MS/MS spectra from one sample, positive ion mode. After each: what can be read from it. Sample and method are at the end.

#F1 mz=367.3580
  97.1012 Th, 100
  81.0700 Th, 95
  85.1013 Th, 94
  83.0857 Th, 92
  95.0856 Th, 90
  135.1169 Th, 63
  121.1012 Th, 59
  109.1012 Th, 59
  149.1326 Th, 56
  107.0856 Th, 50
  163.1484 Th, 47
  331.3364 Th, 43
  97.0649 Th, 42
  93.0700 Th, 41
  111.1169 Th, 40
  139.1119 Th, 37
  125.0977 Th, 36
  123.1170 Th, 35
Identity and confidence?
Tentatively the lipid FA 24:1 (C24H46O2, [M+H]+). (p = 0.54). tR 6.1 min.
Annotated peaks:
- 81.0700 C6H9+
- 83.0857 C6H11+
- 85.1013 C6H13+
- 93.0700 C7H9+
- 95.0856 C7H11+
- 97.0649 C6H9O+
- 97.1012 C7H13+
- 107.0856 C8H11+
- 109.1012 C8H13+
- 111.1169 C8H15+
- 121.1012 C9H13+
- 123.1170 C9H15+
- 135.1169 C10H15+
- 139.1119 C9H15O+
- 149.1326 C11H17+
- 163.1484 C12H19+
- 331.3364 C24H43+ (loss of 2 H2O)

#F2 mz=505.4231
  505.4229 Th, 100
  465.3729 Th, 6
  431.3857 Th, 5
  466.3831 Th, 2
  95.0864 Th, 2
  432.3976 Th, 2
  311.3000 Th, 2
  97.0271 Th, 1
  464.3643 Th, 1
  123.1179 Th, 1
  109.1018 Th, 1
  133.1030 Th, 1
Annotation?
Ion formula C30H58NaO4+; adduct and structure open. This ion alone may not settle the call. tR 6.3 min.

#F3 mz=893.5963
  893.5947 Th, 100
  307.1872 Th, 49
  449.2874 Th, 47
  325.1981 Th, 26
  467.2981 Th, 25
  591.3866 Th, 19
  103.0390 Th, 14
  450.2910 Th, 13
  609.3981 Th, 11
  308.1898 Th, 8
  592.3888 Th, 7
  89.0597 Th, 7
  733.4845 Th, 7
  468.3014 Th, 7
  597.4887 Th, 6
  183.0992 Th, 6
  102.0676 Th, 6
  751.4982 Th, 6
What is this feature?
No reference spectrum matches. Formula: undetermined. Small ions: 103.0390 C4H7O3+, 89.0597 C4H9O2+. tR 6.5 min.

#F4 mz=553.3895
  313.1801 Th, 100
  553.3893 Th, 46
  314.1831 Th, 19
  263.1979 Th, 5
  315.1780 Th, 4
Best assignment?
C30H58NaO5S+; most likely C30H58O5S as [M+Na]+. No structure assigned. (p = 0.71). tR 6.6 min.
Candidates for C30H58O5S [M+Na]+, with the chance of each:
- Didodecyl 3,3'-sulphinylbispropionate, CCCCCCCCCCCCOC(=O)CC[S+]([O-])CCC(=O)OCCCCCCCCCCCC 0.37
- something else 0.63
Annotated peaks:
- 263.1979 C15H28NaO2+
- 313.1801 C15H30NaO3S+
- 553.3893 precursor

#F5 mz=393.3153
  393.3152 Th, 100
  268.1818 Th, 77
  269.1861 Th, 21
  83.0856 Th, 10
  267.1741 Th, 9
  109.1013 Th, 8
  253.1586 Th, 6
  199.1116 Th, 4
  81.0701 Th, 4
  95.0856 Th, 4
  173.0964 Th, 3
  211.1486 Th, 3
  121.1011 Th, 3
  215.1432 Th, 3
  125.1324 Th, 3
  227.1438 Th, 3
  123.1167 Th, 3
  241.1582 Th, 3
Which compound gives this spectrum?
Ion formula probably C28H41O+. A better scan would help confirm this. (p = 0.75). tR 6.6 min.
Annotated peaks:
- 81.0701 C6H9+
- 83.0856 C6H11+
- 95.0856 C7H11+
- 109.1013 C8H13+
- 173.0964 C12H13O+
- 199.1116 C14H15O+
- 253.1586 C18H21O+
- 267.1741 C19H23O+
- 268.1818 C19H24O+•
- 393.3152 precursor

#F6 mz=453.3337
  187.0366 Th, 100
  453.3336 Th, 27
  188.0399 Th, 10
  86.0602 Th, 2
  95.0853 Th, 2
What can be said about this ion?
Ion formula probably C28H46NaO3+. (p = 0.58). tR 6.6 min.
Candidates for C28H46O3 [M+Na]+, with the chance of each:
- Cc1c(O)cc2c(c1C=O)OC(C)(CCCC(C)CCCC(C)CCCC(C)C)CC2 0.11
- Cc1cc(O)c(C=O)c2c1OC(C)(CCCC(C)CCCC(C)CCCC(C)C)CC2 0.10
- CC(=O)c1c(O)ccc2c1OC(C)(CCCC(C)CCCC(C)CCCC(C)C)CC2 0.06
- CC(=O)c1cc2c(cc1O)OC(C)(CCCC(C)CCCC(C)CCCC(C)C)CC2 0.04
- something else 0.69
Annotated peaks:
- 187.0366 C9H8NaO3+
- 453.3336 precursor

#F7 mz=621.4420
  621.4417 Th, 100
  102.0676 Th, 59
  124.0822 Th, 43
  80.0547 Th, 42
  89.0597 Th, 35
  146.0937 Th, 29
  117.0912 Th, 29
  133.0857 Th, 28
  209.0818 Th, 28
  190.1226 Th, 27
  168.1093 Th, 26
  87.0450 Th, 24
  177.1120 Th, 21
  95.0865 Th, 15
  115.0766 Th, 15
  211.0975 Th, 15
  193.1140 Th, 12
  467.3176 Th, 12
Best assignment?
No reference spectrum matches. Formula: undetermined. Small ions: 117.0912 C6H13O2+, 89.0597 C4H9O2+, 87.0450 C4H7O2+. Often a marker: 89.0597 (polyethylene glycol unit); isomers are possible. tR 6.7 min.

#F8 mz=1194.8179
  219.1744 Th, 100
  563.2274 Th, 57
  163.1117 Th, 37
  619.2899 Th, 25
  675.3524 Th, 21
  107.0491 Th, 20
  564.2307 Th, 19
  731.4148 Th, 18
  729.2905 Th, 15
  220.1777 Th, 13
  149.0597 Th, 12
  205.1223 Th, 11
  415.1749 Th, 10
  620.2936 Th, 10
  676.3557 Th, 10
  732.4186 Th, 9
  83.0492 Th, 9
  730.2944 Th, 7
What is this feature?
Likely Antioxidant 1010, CC(C)(C)c1cc(CCC(=O)OCC(COC(=O)CCc2cc(C(C)(C)C)c(O)c(C(C)(C)C)c2)(COC(=O)CCc2cc(C(C)(C)C)c(O)c(C(C)(C)C)c2)COC(=O)CCc2cc(C(C)(C)C)c(O)c(C(C)(C)C)c2)cc(C(C)(C)C)c1O (C73H108O12, [M+NH4]+). (p = 0.84). tR 6.9 min.
Candidates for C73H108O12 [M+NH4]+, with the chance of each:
- Antioxidant 1010, CC(C)(C)c1cc(CCC(=O)OCC(COC(=O)CCc2cc(C(C)(C)C)c(O)c(C(C)(C)C)c2)(COC(=O)CCc2cc(C(C)(C)C)c(O)c(C(C)(C)C)c2)COC(=O)CCc2cc(C(C)(C)C)c(O)c(C(C)(C)C)c2)cc(C(C)(C)C)c1O 0.84
- something else 0.16
Annotated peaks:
- 83.0492 C5H7O+
- 107.0491 C7H7O+ hydroxybenzyl
- 149.0597 C9H9O2+
- 163.1117 C11H15O+
- 205.1223 C13H17O2+
- 219.1744 C15H23O+ (*Cc1cc(C(C)(C)C)c(O)c(C(C)(C)C)c1)
- 415.1749 C23H27O7+
- 675.3524 C40H51O9+
- 729.2905 C41H45O12+
- 731.4148 C44H59O9+

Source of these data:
Organism or sample type: Zea mays with Bacillus subtilis
MS platform: Q-Exactive
Preparation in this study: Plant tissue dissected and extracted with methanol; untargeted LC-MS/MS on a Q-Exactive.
Treatment: Bacillus subtilis inoculation
Material: corn plant tissue
Extract: methanol
Dataset: Corn-Bacillus Interaction V
Accession: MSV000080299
